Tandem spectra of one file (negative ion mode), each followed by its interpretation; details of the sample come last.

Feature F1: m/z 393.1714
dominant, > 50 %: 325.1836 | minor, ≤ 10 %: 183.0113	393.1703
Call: Tentative composition C19H30NaO5S-. Another ion of the same compound would help confirm this. RT 10.7 min.
Assigned peaks: m/z 393.1703 C19H30NaO5S- precursor; m/z 325.1836 C18H29O3S-; m/z 183.0113 C8H7O3S-

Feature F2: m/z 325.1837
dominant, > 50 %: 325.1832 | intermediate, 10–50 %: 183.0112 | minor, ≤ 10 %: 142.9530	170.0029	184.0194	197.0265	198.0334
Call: Tentatively 4-dodecan-6-ylbenzenesulfonic acid, CCCCCCC(CCCCC)c1ccc(S(=O)(=O)O)cc1 or a related isomer (C18H30O3S, [M-H]-). Likely class: Benzene and substituted derivatives. RT 10.4 min.
Structure candidates for C18H30O3S [M-H]-, most likely first: 4-dodecan-3-ylbenzenesulfonic acid, CCCCCCCCCC(CC)c1ccc(S(=O)(=O)O)cc1: 0.30; 4-dodecan-2-ylbenzenesulfonic acid, CCCCCCCCCCC(C)c1ccc(S(=O)(=O)O)cc1: 0.09; 4-dodecan-6-ylbenzenesulfonic acid, CCCCCCC(CCCCC)c1ccc(S(=O)(=O)O)cc1: 0.03; 4-(4,6,8-trimethylnonan-3-yl)benzenesulfonic acid, CCC(c1ccc(S(=O)(=O)O)cc1)C(C)CC(C)CC(C)C: 0.03; not listed: 0.55
Assigned peaks: m/z 325.1832 C18H29O3S- precursor; m/z 197.0265 C9H9O3S-; m/z 184.0194 C8H8O3S-•; m/z 183.0112 C8H7O3S-

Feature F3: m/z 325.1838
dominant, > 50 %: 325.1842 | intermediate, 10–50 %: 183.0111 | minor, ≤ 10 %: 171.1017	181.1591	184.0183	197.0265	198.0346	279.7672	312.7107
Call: Tentatively 4-dodecan-6-ylbenzenesulfonic acid, CCCCCCC(CCCCC)c1ccc(S(=O)(=O)O)cc1 or a related isomer (C18H30O3S, [M-H]-). Likely class: Benzene and substituted derivatives. RT 10.2 min.
Structure candidates for C18H30O3S [M-H]-, most likely first: 4-dodecan-3-ylbenzenesulfonic acid, CCCCCCCCCC(CC)c1ccc(S(=O)(=O)O)cc1: 0.30; 4-dodecan-2-ylbenzenesulfonic acid, CCCCCCCCCCC(C)c1ccc(S(=O)(=O)O)cc1: 0.09; 4-dodecan-6-ylbenzenesulfonic acid, CCCCCCC(CCCCC)c1ccc(S(=O)(=O)O)cc1: 0.03; 4-(4,6,8-trimethylnonan-3-yl)benzenesulfonic acid, CCC(c1ccc(S(=O)(=O)O)cc1)C(C)CC(C)CC(C)C: 0.03; not listed: 0.55
Assigned peaks: m/z 325.1842 C18H29O3S- precursor; m/z 198.0346 C9H10O3S-•; m/z 197.0265 C9H9O3S-; m/z 184.0183 C8H8O3S-•; m/z 183.0111 C8H7O3S-; m/z 181.1591 C12H21O-; m/z 171.1017 C9H15O3-

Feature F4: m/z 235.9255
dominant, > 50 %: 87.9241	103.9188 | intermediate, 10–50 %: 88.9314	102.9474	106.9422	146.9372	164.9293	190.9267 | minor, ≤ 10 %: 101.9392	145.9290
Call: Likely inorganic or metal-containing ion. RT 10.7 min.

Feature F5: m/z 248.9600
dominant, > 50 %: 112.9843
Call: Likely inorganic or metal-containing ion. RT 10.4 min.

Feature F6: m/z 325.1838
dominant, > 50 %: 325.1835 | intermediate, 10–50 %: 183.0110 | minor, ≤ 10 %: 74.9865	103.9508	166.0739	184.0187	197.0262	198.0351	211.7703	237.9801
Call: Tentatively 4-dodecan-6-ylbenzenesulfonic acid, CCCCCCC(CCCCC)c1ccc(S(=O)(=O)O)cc1 or a related isomer (C18H30O3S, [M-H]-). Likely class: Benzene and substituted derivatives. RT 10.0 min.
Structure candidates for C18H30O3S [M-H]-, most likely first: 4-dodecan-3-ylbenzenesulfonic acid, CCCCCCCCCC(CC)c1ccc(S(=O)(=O)O)cc1: 0.30; 4-dodecan-2-ylbenzenesulfonic acid, CCCCCCCCCCC(C)c1ccc(S(=O)(=O)O)cc1: 0.09; 4-dodecan-6-ylbenzenesulfonic acid, CCCCCCC(CCCCC)c1ccc(S(=O)(=O)O)cc1: 0.03; 4-(4,6,8-trimethylnonan-3-yl)benzenesulfonic acid, CCC(c1ccc(S(=O)(=O)O)cc1)C(C)CC(C)CC(C)C: 0.03; not listed: 0.55
Assigned peaks: m/z 325.1835 C18H29O3S- precursor; m/z 198.0351 C9H10O3S-•; m/z 197.0262 C9H9O3S-; m/z 184.0187 C8H8O3S-•; m/z 183.0110 C8H7O3S-

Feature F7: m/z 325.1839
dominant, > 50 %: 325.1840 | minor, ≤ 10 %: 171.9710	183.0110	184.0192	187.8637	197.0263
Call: Tentatively Dodecylbenzenesulfonic acid, CCCCCCCCCCCCc1ccc(S(=O)(=O)O)cc1 or a related isomer (C18H30O3S, [M-H]-). Likely class: Benzene and substituted derivatives. RT 9.9 min.
Structure candidates for C18H30O3S [M-H]-, most likely first: Dodecylbenzenesulfonic acid, CCCCCCCCCCCCc1ccc(S(=O)(=O)O)cc1: 0.48; 4-dodecan-3-ylbenzenesulfonic acid, CCCCCCCCCC(CC)c1ccc(S(=O)(=O)O)cc1: 0.13; 3-dodecylbenzenesulfonic acid, CCCCCCCCCCCCc1cccc(S(=O)(=O)O)c1: 0.05; not listed: 0.34
Assigned peaks: m/z 325.1840 C18H29O3S- precursor; m/z 197.0263 C9H9O3S-; m/z 184.0192 C8H8O3S-•; m/z 183.0110 C8H7O3S-

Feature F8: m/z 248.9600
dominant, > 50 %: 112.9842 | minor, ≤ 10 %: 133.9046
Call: Likely inorganic or metal-containing ion. RT 10.0 min.

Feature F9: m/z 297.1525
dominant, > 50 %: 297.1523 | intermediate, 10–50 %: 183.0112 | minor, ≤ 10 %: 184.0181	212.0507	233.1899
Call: Likely metal adduct ion. RT 10.0 min.

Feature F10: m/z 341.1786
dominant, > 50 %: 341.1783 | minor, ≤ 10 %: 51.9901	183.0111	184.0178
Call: Tentative composition C18H29O4S-. RT 11.0 min.
Structure candidates for C18H30O4S [M-H]-, most likely first: CCC(CCCCCCCCCO)c1ccc(S(=O)(=O)O)cc1 (in silico): 0.13; not listed: 0.87
Assigned peaks: m/z 341.1783 C18H29O4S- precursor; m/z 183.0111 C8H7O3S-

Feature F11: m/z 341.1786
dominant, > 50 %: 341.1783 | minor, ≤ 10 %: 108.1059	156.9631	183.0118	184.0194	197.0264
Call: Likely formula C18H30O4S ([M-H]-, ion C18H29O4S-). RT 10.6 min.
Structure candidates for C18H30O4S [M-H]-, most likely first: CCC(CCCCCCCCCO)c1ccc(S(=O)(=O)O)cc1 (in silico): 0.10; CCCCC(O)CCCCCC(C)c1ccc(S(=O)(=O)O)cc1 (in silico): 0.03; not listed: 0.87
Assigned peaks: m/z 341.1783 C18H29O4S- precursor; m/z 197.0264 C9H9O3S-; m/z 184.0194 C8H8O3S-•; m/z 183.0118 C8H7O3S-

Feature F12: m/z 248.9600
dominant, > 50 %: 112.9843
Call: Likely inorganic or metal-containing ion. RT 10.7 min.

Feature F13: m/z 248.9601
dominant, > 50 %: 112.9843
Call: Likely inorganic or metal-containing ion. RT 10.9 min.

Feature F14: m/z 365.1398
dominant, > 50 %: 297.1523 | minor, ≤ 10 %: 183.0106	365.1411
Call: Likely formula C16H26O3S ([M-H+HCOONa]-, ion C17H26NaO5S-). Likely class: Benzene and substituted derivatives. Another ion of the same compound would help confirm this. RT 10.5 min.
Assigned peaks: m/z 365.1411 C17H26NaO5S- precursor; m/z 297.1523 C16H25O3S-; m/z 183.0106 C8H7O3S-

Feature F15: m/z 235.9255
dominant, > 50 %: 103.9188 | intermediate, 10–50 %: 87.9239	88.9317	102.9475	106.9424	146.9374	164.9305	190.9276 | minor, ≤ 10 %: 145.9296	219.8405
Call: Likely inorganic or metal-containing ion. RT 10.3 min.

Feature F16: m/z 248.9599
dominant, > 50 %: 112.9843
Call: Probably not a sample metabolite as such: salt cluster ion, C4H4O8Na3-. A better scan would help confirm this. RT 9.8 min.

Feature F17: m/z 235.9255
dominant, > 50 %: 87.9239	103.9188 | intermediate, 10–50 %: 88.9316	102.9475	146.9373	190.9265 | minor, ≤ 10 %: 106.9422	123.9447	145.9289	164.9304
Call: Likely inorganic or metal-containing ion. RT 10.5 min.

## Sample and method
Source: Homo sapiens
MS platform: Thermo Q Exactive HF hybrid Orbitrap
Method: reversed phase C18, negative mode, targeted PRM, derivatized SCFA
Material: stool
Clinical group: peanut allergy
Time: mid-childhood
Run details: chromatography: Reversed phase; Acquity BEH C18 (150 x 2mm, 1.7um); treatment: peanut allergy_mid-childhood
Title: Stool short chain fatty acid (SCFA) levels in peanut allergy
Accession: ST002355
